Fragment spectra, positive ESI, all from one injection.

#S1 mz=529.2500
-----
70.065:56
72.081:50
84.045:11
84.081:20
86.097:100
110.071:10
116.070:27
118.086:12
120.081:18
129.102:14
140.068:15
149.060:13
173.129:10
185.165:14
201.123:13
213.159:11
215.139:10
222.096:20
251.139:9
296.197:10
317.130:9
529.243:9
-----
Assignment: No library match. Formula: undetermined. Fragments with one fitting formula: 120.081 C8H10N+, 118.086 C5H12NO2+, 116.070 C5H10NO2+, 86.097 C5H12N+, 84.081 C5H10N+, 84.045 C4H6NO+, 72.081 C4H10N+, 70.065 C4H8N+. Eluted at 2.4 min.

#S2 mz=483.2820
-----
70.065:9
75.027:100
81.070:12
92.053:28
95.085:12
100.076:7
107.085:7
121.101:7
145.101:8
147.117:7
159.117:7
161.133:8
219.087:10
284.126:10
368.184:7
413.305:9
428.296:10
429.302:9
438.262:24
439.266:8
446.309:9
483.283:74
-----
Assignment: Ion formula probably C26H40N2NaO5+. This ion alone may not settle the call. Eluted at 4.1 min.

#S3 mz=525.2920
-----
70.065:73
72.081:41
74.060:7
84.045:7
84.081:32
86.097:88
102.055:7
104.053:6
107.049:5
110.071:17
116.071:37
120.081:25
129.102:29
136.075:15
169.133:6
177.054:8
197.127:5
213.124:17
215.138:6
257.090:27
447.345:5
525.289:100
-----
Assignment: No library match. Formula: undetermined. Fragments with one fitting formula: 120.081 C8H10N+, 116.071 C5H10NO2+, 102.055 C4H8NO2+, 86.097 C5H12N+, 84.081 C5H10N+, 84.045 C4H6NO+, 74.060 C3H8NO+, 72.081 C4H10N+, 70.065 C4H8N+. Eluted at 2.4 min.

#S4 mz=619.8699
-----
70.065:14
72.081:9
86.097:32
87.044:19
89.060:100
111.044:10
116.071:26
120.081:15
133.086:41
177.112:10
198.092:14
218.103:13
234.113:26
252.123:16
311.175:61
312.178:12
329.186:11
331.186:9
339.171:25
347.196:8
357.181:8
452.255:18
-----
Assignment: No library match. Formula: undetermined. Fragments with one fitting formula: 120.081 C8H10N+, 116.071 C5H10NO2+, 89.060 C4H9O2+, 87.044 C4H7O2+, 86.097 C5H12N+, 72.081 C4H10N+, 70.065 C4H8N+. Eluted at 3.0 min.

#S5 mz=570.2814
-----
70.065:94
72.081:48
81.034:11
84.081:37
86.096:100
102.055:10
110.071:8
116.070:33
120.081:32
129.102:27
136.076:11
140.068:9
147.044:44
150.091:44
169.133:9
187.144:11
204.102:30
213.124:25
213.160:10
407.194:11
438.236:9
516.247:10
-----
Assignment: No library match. Formula: undetermined. Fragments with one fitting formula: 120.081 C8H10N+, 116.070 C5H10NO2+, 102.055 C4H8NO2+, 86.096 C5H12N+, 84.081 C5H10N+, 72.081 C4H10N+, 70.065 C4H8N+. Eluted at 2.5 min.

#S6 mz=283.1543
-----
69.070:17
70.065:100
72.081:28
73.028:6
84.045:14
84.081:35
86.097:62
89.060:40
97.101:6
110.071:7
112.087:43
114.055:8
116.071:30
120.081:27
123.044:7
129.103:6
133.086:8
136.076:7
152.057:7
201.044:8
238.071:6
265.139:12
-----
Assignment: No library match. Formula: undetermined. Fragments with one fitting formula: 129.103 C6H13N2O+, 120.081 C8H10N+, 116.071 C5H10NO2+, 97.101 C7H13+, 89.060 C4H9O2+, 86.097 C5H12N+, 84.081 C5H10N+, 84.045 C4H6NO+, 73.028 C3H5O2+, 72.081 C4H10N+, 70.065 C4H8N+, 69.070 C5H9+. Eluted at 1.8 min.

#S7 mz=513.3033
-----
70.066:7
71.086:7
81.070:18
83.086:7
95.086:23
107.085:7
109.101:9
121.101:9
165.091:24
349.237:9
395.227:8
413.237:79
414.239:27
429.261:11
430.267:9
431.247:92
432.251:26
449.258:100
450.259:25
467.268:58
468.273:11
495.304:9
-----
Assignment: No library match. Formula: undetermined. Fragments with one fitting formula: 121.101 C9H13+, 109.101 C8H13+, 107.085 C8H11+, 95.086 C7H11+, 83.086 C6H11+, 81.070 C6H9+, 71.086 C5H11+, 70.066 C4H8N+. Eluted at 4.7 min.

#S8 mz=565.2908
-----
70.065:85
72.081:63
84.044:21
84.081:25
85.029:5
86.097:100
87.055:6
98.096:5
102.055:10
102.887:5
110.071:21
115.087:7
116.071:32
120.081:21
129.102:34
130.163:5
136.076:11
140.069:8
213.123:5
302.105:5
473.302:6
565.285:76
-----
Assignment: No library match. Formula: undetermined. Fragments with one fitting formula: 120.081 C8H10N+, 116.071 C5H10NO2+, 115.087 C5H11N2O+, 102.055 C4H8NO2+, 98.096 C6H12N+, 87.055 C3H7N2O+, 86.097 C5H12N+, 85.029 C4H5O2+, 84.081 C5H10N+, 84.044 C4H6NO+, 72.081 C4H10N+, 70.065 C4H8N+. Eluted at 2.4 min.

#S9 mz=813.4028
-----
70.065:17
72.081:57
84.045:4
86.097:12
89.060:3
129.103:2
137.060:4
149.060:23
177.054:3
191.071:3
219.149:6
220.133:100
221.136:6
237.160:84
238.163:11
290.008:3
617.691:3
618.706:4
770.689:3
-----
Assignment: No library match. Formula: undetermined. Fragments with one fitting formula: 86.097 C5H12N+, 72.081 C4H10N+, 70.065 C4H8N+. Eluted at 3.4 min.

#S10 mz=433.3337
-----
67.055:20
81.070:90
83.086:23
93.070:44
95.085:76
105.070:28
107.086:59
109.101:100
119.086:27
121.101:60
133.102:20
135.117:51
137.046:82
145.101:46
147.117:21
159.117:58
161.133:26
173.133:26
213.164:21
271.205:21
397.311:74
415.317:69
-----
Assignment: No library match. Formula: undetermined. Precursor loses 2 H2O to 397.311. Fragments with one fitting formula: 173.133 C13H17+, 161.133 C12H17+, 159.117 C12H15+, 147.117 C11H15+, 145.101 C11H13+, 135.117 C10H15+, 133.102 C10H13+, 121.101 C9H13+, 119.086 C9H11+, 109.101 C8H13+, 107.086 C8H11+, 105.070 C8H9+, 95.085 C7H11+, 93.070 C7H9+, 83.086 C6H11+, 81.070 C6H9+, 67.055 C5H7+. Eluted at 4.5 min.

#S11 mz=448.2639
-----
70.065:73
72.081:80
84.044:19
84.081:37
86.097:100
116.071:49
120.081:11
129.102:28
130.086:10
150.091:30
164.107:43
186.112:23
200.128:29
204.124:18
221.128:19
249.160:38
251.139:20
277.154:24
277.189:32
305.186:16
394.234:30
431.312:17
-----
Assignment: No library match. Formula: undetermined. Precursor loses 3 H2O to 394.234. Fragments with one fitting formula: 120.081 C8H10N+, 116.071 C5H10NO2+, 86.097 C5H12N+, 84.081 C5H10N+, 84.044 C4H6NO+, 72.081 C4H10N+, 70.065 C4H8N+. Eluted at 1.8 min.

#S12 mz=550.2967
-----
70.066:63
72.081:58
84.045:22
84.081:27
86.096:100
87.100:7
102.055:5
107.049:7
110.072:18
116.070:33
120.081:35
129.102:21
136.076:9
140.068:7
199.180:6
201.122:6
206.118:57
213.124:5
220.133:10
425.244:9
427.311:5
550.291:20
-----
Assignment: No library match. Formula: undetermined. Fragments with one fitting formula: 136.076 C8H10NO+, 120.081 C8H10N+, 116.070 C5H10NO2+, 102.055 C4H8NO2+, 86.096 C5H12N+, 84.081 C5H10N+, 84.045 C4H6NO+, 72.081 C4H10N+, 70.066 C4H8N+. Eluted at 2.5 min.

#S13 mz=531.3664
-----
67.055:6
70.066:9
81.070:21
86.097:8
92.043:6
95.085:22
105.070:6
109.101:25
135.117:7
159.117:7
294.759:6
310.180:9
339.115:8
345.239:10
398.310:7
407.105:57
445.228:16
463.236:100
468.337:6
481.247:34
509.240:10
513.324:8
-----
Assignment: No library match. Formula: undetermined. Fragments with one fitting formula: 159.117 C12H15+, 135.117 C10H15+, 109.101 C8H13+, 105.070 C8H9+, 95.085 C7H11+, 86.097 C5H12N+, 81.070 C6H9+, 70.066 C4H8N+, 67.055 C5H7+. Eluted at 4.2 min.

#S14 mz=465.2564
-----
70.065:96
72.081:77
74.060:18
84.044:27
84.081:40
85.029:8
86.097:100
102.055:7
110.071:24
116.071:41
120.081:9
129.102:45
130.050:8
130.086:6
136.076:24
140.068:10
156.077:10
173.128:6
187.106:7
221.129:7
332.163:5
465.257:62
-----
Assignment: Ion formula probably C19H37N4O9+. This ion alone may not settle the call. Eluted at 1.8 min.
Fragment ions: 70.065 C4H8N+; 72.081 C4H10N+; 74.060 C3H8NO+; 84.044 C4H6NO+; 84.081 C5H10N+; 85.029 C4H5O2+; 86.097 C5H12N+; 102.055 C4H8NO2+; 110.071 C5H8N3+; 116.071 C5H10NO2+; 120.081 C8H10N+; 129.102 C6H13N2O+; 130.050 C5H8NO3+; 130.086 C6H12NO2+; 136.076 C8H10NO+; 156.077 C6H10N3O2+; 173.128 C8H17N2O2+; 221.129 C12H17N2O2+; 465.257 precursor

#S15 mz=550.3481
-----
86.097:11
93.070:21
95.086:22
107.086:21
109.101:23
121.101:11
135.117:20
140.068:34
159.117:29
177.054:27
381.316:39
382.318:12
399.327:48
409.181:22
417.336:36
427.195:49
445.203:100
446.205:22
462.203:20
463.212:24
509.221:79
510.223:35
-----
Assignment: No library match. Formula: undetermined. Fragments with one fitting formula: 159.117 C12H15+, 135.117 C10H15+, 121.101 C9H13+, 109.101 C8H13+, 107.086 C8H11+, 95.086 C7H11+, 93.070 C7H9+, 86.097 C5H12N+. Eluted at 4.0 min.

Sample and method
Sample origin: Mus musculus
Mass spectrometer: Q Exactive
Study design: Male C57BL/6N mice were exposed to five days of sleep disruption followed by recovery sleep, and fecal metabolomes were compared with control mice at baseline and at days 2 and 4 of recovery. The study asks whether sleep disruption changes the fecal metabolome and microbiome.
Strain: C57BL/6N
Material: feces
Method: C18 UHPLC, Q Exactive, positive mode
Title: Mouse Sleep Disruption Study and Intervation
